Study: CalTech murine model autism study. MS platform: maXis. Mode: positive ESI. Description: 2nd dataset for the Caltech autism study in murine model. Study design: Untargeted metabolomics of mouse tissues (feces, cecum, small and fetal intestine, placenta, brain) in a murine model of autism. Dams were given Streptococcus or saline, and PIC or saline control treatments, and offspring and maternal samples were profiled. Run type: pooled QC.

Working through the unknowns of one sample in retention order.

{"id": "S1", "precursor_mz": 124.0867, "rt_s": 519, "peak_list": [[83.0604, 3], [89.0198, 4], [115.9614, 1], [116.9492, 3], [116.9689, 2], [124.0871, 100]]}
Tentative composition C6H10N3+.

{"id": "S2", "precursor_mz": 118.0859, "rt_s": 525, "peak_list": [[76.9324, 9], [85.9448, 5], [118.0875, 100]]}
Tentative composition C5H12NO2+.

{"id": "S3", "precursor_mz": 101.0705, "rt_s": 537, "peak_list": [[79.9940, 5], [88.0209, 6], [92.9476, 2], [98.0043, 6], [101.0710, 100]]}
Tentative composition C4H9N2O+. This scan alone may not settle the call.

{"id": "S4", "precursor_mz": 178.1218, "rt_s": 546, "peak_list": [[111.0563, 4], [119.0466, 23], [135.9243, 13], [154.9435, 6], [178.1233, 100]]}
Tentative composition C11H16NO+.

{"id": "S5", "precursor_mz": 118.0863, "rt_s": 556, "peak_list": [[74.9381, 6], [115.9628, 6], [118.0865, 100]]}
Tentative composition C5H12NO2+. This scan alone may not settle the call.

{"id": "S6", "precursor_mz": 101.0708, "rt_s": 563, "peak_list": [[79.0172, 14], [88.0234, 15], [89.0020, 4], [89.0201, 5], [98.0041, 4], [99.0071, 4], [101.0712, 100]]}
Tentative composition C4H9N2O+.

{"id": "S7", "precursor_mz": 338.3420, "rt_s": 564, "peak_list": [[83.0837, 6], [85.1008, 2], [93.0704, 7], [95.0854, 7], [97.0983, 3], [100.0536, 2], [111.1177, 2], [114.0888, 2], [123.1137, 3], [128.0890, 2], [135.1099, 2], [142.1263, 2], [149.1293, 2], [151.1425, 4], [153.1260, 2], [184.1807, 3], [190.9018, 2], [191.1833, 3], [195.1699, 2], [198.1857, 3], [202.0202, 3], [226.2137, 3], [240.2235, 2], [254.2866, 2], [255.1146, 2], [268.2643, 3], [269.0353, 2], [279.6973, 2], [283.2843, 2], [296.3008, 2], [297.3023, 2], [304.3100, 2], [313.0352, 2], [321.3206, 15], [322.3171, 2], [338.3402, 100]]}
The ion is C22H44NO+.

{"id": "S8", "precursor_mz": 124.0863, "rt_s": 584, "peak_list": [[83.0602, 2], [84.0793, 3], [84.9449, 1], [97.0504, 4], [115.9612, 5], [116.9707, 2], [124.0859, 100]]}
Tentative composition C6H10N3+.

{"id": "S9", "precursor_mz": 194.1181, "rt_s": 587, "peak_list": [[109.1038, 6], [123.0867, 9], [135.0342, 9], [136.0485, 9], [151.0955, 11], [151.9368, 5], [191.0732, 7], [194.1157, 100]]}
Tentative composition C11H16NO2+.

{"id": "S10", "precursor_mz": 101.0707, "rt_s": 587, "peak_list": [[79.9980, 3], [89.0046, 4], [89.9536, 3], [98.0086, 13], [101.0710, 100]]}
Tentative composition C4H9N2O+. This scan alone may not settle the call.

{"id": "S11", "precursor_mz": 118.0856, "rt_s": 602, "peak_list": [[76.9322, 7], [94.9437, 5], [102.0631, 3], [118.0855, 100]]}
Tentative composition C5H12NO2+.

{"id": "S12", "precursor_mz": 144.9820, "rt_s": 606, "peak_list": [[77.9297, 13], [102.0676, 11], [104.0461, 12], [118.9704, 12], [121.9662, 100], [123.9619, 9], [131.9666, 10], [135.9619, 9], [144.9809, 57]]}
Reads as inorganic or metal-containing ion.

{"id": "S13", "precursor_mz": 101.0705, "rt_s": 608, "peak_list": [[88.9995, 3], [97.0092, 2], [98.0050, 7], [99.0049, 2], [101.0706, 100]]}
Tentative composition C4H9N2O+. This scan alone may not settle the call.

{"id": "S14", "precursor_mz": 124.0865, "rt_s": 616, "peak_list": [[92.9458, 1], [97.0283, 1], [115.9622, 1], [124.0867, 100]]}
Tentative composition C6H10N3+.

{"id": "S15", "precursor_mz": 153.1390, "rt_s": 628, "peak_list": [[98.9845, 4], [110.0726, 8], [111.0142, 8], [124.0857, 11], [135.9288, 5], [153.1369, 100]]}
Tentative composition C9H17N2+. This scan alone may not settle the call.

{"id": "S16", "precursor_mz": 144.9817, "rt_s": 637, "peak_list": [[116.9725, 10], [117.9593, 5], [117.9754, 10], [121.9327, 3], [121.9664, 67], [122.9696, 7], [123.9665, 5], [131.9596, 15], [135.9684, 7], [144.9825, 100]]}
Reads as inorganic or metal-containing ion.
